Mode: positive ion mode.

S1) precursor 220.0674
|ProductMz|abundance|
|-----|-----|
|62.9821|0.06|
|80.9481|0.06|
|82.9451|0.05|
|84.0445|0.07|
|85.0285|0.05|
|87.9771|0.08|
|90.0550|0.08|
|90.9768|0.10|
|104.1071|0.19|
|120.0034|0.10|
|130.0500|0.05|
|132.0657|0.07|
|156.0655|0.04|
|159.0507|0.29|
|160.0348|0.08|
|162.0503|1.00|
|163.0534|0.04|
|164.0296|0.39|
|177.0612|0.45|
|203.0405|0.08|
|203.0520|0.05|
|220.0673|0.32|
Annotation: Losses from the precursor: HNCO to 177.0612. By mass alone: 90.0550 C3H8NO2+. RT = 0.3 min

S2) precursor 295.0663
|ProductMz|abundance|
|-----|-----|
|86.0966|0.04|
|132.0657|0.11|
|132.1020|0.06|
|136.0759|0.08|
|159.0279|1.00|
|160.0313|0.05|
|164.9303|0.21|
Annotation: By mass alone: 132.0657 C5H10NO3+. RT = 0.4 min

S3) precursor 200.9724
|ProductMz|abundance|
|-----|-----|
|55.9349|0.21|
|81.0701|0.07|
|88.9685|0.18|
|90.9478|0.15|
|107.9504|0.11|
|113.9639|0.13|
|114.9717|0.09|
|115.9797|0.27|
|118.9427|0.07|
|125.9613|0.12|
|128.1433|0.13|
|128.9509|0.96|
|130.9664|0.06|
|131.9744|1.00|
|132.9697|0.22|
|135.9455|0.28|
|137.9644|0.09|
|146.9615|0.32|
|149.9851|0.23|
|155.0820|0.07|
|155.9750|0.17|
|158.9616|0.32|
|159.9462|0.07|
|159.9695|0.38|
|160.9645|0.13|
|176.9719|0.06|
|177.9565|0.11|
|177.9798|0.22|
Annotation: Likely iron adduct ion: FeC5H7NO4+. RT = 1.7 min

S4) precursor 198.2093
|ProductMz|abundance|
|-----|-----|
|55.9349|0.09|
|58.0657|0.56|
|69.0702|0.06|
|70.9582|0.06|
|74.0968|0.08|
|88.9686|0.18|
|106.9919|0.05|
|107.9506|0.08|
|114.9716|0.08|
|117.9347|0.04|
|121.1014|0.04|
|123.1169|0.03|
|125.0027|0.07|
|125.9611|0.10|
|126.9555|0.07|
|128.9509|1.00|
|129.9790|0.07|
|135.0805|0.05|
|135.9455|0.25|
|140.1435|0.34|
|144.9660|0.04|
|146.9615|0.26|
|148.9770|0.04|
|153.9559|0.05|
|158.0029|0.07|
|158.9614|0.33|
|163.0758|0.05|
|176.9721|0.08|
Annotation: By mass alone: 140.1435 C9H18N+. RT = 1.8 min

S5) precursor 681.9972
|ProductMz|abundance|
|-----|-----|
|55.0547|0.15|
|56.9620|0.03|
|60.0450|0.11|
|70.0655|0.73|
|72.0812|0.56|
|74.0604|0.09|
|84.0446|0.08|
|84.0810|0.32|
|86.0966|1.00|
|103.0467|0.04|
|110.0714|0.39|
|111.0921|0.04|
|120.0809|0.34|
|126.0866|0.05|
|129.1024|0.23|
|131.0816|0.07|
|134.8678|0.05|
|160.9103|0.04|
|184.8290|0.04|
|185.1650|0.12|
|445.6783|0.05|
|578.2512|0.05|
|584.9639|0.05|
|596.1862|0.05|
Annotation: By mass alone: 131.0816 C5H11N2O2+, 129.1024 C6H13N2O+, 120.0809 C8H10N+, 110.0714 C5H8N3+, 86.0966 C5H12N+, 84.0810 C5H10N+, 84.0446 C4H6NO+, 74.0604 C3H8NO+, 72.0812 C4H10N+, 70.0655 C4H8N+, 60.0450 C2H6NO+, 55.0547 C4H7+. Possible markers: 120.0809 (phenylalanine immonium), 110.0714 (histidine immonium), 86.0966 (leucine or isoleucine immonium). RT = 3.6 min

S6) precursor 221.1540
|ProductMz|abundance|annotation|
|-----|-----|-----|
|58.0657|1.00||
|59.0734|0.16||
|69.0704|0.09|C5H9+|
|79.0545|0.08|C6H7+|
|81.0701|0.23|C6H9+|
|87.0443|0.12|C4H7O2+|
|90.9767|0.41||
|91.0543|0.48|C7H7+|
|93.0700|0.33|C7H9+|
|97.0647|0.07|C6H9O+|
|105.0699|0.15|C8H9+|
|107.0857|0.45|C8H11+|
|109.0649|0.19|C7H9O+|
|112.9669|0.13||
|119.0494|0.96|C8H7O+|
|119.0857|0.11|C9H11+|
|121.1013|0.08|C9H13+|
|123.0805|0.11|C8H11O+ loss of C6H10O|
|135.0442|0.27|C8H7O2+ loss of C6H14|
|140.9619|0.15||
|161.1325|0.12|C12H17+ loss of C2H4O2|
|163.0393|0.25||
|163.1120|0.12|C11H15O+ loss of C3H6O|
|178.1230|0.97||
|179.1259|0.12||
|185.1330|0.11|C14H17+ loss of 2 H2O|
|205.1233|0.08|C13H17O2+ loss of CH4|
|221.1541|0.51|C14H21O2+ (precursor)|
Annotation: The ion is C14H21O2+. RT = 3.8 min

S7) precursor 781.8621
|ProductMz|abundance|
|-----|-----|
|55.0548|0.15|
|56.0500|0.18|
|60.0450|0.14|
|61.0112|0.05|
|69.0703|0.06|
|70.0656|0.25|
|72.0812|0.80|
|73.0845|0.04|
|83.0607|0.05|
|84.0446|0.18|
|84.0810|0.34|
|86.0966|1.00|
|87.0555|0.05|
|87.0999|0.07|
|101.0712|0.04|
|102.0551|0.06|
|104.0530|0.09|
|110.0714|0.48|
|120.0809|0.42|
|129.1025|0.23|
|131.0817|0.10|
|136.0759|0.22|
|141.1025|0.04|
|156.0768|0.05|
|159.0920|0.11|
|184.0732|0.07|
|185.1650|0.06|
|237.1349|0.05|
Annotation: By mass alone: 159.0920 C10H11N2+, 156.0768 C6H10N3O2+, 136.0759 C8H10NO+, 131.0817 C5H11N2O2+, 129.1025 C6H13N2O+, 120.0809 C8H10N+, 110.0714 C5H8N3+, 102.0551 C4H8NO2+, 86.0966 C5H12N+, 84.0810 C5H10N+, 84.0446 C4H6NO+, 83.0607 C4H7N2+, 72.0812 C4H10N+, 70.0656 C4H8N+, 69.0703 C5H9+, 60.0450 C2H6NO+, 56.0500 C3H6N+. Possible markers: 136.0759 (tyrosine immonium), 120.0809 (phenylalanine immonium), 110.0714 (histidine immonium). RT = 3.8 min

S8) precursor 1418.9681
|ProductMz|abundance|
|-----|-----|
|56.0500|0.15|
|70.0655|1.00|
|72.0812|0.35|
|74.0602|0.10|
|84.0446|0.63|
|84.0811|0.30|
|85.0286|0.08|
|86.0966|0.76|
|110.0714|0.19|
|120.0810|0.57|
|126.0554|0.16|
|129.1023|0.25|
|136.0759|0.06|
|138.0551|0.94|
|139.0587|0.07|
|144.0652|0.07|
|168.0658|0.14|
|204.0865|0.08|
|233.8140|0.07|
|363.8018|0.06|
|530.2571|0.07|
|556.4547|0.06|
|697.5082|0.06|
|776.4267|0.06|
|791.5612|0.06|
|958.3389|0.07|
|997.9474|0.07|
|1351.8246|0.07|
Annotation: By mass alone: 168.0658 C8H10NO3+, 138.0551 C7H8NO2+, 136.0759 C8H10NO+, 129.1023 C6H13N2O+, 126.0554 C6H8NO2+, 120.0810 C8H10N+, 110.0714 C5H8N3+, 86.0966 C5H12N+, 85.0286 C4H5O2+, 84.0811 C5H10N+, 84.0446 C4H6NO+, 74.0602 C3H8NO+, 72.0812 C4H10N+, 70.0655 C4H8N+, 56.0500 C3H6N+. Possible markers: 120.0810 (phenylalanine immonium), 110.0714 (histidine immonium), 86.0966 (leucine or isoleucine immonium). RT = 3.8 min

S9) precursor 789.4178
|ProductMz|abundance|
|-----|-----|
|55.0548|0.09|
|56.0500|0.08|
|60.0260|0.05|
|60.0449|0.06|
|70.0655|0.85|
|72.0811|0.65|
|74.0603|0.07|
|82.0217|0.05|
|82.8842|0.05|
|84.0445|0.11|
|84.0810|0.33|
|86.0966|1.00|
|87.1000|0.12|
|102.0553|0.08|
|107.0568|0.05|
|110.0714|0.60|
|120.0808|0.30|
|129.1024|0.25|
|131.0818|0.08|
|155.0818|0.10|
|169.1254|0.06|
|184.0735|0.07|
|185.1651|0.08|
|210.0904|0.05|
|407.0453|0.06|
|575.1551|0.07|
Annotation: By mass alone: 155.0818 C7H11N2O2+, 131.0818 C5H11N2O2+, 129.1024 C6H13N2O+, 120.0808 C8H10N+, 110.0714 C5H8N3+, 102.0553 C4H8NO2+, 86.0966 C5H12N+, 84.0810 C5H10N+, 84.0445 C4H6NO+, 74.0603 C3H8NO+, 72.0811 C4H10N+, 70.0655 C4H8N+, 60.0449 C2H6NO+, 56.0500 C3H6N+. Possible markers: 120.0808 (phenylalanine immonium), 110.0714 (histidine immonium), 84.0810 (lysine or pipecolate immonium). RT = 3.9 min

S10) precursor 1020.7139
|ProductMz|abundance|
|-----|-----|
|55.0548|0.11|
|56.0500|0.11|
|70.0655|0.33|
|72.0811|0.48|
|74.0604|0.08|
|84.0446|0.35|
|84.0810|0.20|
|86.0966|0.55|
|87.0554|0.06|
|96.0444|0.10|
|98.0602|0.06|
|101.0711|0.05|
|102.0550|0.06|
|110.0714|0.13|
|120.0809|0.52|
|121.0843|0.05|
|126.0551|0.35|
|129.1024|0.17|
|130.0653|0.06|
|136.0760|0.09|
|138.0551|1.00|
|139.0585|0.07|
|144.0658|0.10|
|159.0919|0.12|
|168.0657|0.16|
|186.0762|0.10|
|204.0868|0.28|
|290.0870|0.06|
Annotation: By mass alone: 168.0657 C8H10NO3+, 159.0919 C10H11N2+, 144.0658 C6H10NO3+, 138.0551 C7H8NO2+, 136.0760 C8H10NO+, 130.0653 C9H8N+, 129.1024 C6H13N2O+, 126.0551 C6H8NO2+, 120.0809 C8H10N+, 110.0714 C5H8N3+, 102.0550 C4H8NO2+, 101.0711 C4H9N2O+, 98.0602 C5H8NO+, 96.0444 C5H6NO+, 87.0554 C3H7N2O+, 86.0966 C5H12N+, 84.0810 C5H10N+, 84.0446 C4H6NO+, 74.0604 C3H8NO+, 72.0811 C4H10N+, 70.0655 C4H8N+, 56.0500 C3H6N+, 55.0548 C4H7+. Possible markers: 120.0809 (phenylalanine immonium), 86.0966 (leucine or isoleucine immonium), 84.0810 (lysine or pipecolate immonium). RT = 4.0 min

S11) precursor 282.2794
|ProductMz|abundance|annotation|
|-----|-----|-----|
|55.0548|0.12|C4H7+|
|57.0704|0.08|C4H9+|
|69.0703|0.20|C5H9+|
|80.8699|0.05||
|81.0701|0.17|C6H9+|
|83.0858|0.07|C6H11+|
|90.9769|0.09||
|95.0856|0.16|C7H11+|
|97.0650|0.07|C6H9O+|
|97.1011|0.06|C7H13+|
|107.0856|0.08|C8H11+|
|109.1013|0.16|C8H13+|
|121.1007|0.07|C9H13+|
|123.0806|0.08|C8H11O+|
|123.1171|0.11|C9H15+|
|151.1485|0.08|C11H19+|
|157.8427|0.06||
|163.0752|0.14||
|194.1809|0.05||
|208.8828|0.08||
|218.8681|0.08||
|227.0832|0.07||
|231.8994|0.09||
|241.8841|0.15||
|252.2690|0.15|C17H34N+ loss of CH2O|
|264.2689|0.09|C18H34N+ loss of H2O|
|266.0323|0.07||
|282.2794|1.00|C18H36NO+ (precursor)|
Annotation: Likely formula C18H35NO ([M+H]+, ion C18H36NO+). RT = 4.7 min

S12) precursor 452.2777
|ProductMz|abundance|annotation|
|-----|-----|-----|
|55.0344|0.06||
|57.0704|0.07|C4H9+|
|62.0605|0.18|C2H8NO+|
|81.0700|0.07|C6H9+|
|85.0650|0.07|C5H9O+|
|86.0965|0.13|C5H12N+|
|89.0598|0.12|C4H9O2+|
|90.9768|0.10||
|91.8899|0.12||
|102.9174|0.06||
|104.1071|1.00|C5H14NO+|
|122.0644|0.06||
|133.0857|0.09|C6H13O3+|
|176.9522|0.06||
|184.0736|0.08|C5H15NO4P+|
|185.0106|0.07||
|191.0975|0.06||
|195.9514|0.07||
|197.1902|0.13|C13H25O+|
|214.8291|0.06||
|239.1499|0.07||
|241.0774|0.06||
|241.9834|0.06||
|311.2583|0.63|C19H35O3+|
|312.2621|0.18||
|348.1826|0.06||
Annotation: Best ion formula, uncertain: C21H43NO7P+. RT = 4.7 min

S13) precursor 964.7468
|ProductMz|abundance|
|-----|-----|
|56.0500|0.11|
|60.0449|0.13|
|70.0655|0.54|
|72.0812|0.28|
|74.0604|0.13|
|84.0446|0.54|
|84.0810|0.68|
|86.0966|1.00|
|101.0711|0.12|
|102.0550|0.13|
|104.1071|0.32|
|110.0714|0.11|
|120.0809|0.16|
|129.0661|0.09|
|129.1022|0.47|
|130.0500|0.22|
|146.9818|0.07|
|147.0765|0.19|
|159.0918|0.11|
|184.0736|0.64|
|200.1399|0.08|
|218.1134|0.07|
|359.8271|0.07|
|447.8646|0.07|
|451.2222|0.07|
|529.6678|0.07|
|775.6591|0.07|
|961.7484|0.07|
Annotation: By mass alone: 159.0918 C10H11N2+, 147.0765 C5H11N2O3+, 130.0500 C5H8NO3+, 129.1022 C6H13N2O+, 129.0661 C5H9N2O2+, 120.0809 C8H10N+, 110.0714 C5H8N3+, 104.1071 C5H14NO+, 102.0550 C4H8NO2+, 101.0711 C4H9N2O+, 86.0966 C5H12N+, 84.0810 C5H10N+, 84.0446 C4H6NO+, 74.0604 C3H8NO+, 72.0812 C4H10N+, 70.0655 C4H8N+, 60.0449 C2H6NO+, 56.0500 C3H6N+. Possible markers: 120.0809 (phenylalanine immonium), 104.1071 (choline), 84.0810 (lysine or pipecolate immonium). RT = 4.8 min

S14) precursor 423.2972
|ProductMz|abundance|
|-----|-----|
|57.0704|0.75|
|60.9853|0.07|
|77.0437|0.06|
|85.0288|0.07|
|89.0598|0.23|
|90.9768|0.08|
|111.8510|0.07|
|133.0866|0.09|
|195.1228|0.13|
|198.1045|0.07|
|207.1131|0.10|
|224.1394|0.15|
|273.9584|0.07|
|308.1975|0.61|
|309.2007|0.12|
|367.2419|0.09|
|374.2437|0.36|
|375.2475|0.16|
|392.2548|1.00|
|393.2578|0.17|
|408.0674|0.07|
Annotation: Losses from the precursor: CH5N to 392.2548. By mass alone: 89.0598 C4H9O2+, 85.0288 C4H5O2+, 57.0704 C4H9+. Possible markers: 89.0598 (polyethylene glycol unit). Tentative formulas, best first: C22H39N4O4+ (59% of fragment height). RT = 5.0 min

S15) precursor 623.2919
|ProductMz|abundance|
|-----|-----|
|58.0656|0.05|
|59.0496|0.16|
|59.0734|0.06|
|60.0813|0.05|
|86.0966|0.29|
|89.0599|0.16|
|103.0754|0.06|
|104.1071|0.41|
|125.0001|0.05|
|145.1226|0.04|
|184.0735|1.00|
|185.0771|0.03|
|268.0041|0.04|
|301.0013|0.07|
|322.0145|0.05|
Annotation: By mass alone: 104.1071 C5H14NO+, 103.0754 C5H11O2+, 89.0599 C4H9O2+, 86.0966 C5H12N+, 60.0813 C3H10N+, 59.0496 C3H7O+. Possible markers: 104.1071 (choline), 89.0599 (polyethylene glycol unit). RT = 5.6 min

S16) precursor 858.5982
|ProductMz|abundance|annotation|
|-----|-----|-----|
|59.0496|0.13|C3H7O+|
|73.0287|0.04||
|86.0965|0.35|C5H12N+|
|87.0999|0.03||
|89.0599|0.13||
|124.9999|0.05|C2H6O4P+|
|133.0859|0.06||
|146.9819|0.22||
|184.0734|1.00|C5H15NO4P+|
|185.0769|0.07||
|262.2704|0.03||
|308.1856|0.03||
|331.2687|0.03||
|339.9649|0.03||
|387.4203|0.03||
|590.0051|0.03||
|683.3851|0.04||
Annotation: Tentatively the lipid PC 42:8 (C50H84NO8P, [M+H]+). A better scan would help confirm this. RT = 6.7 min

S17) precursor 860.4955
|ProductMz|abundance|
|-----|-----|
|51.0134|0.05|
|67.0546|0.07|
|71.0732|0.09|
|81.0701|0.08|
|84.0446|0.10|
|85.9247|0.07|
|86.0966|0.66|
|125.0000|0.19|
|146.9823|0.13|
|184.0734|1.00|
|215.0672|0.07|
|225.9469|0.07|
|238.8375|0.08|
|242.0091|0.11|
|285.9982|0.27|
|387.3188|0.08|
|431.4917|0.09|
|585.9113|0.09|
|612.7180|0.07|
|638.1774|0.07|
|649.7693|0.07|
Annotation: By mass alone: 86.0966 C5H12N+, 84.0446 C4H6NO+, 81.0701 C6H9+, 67.0546 C5H7+. RT = 8.3 min

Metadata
Organism or sample type: Mus musculus
Mass spectrometer: Q Exactive
Study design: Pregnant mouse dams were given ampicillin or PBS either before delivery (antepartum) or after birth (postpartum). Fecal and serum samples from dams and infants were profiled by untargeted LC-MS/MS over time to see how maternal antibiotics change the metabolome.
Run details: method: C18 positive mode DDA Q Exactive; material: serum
Project: Maternal Infant Mouse Antibiotics
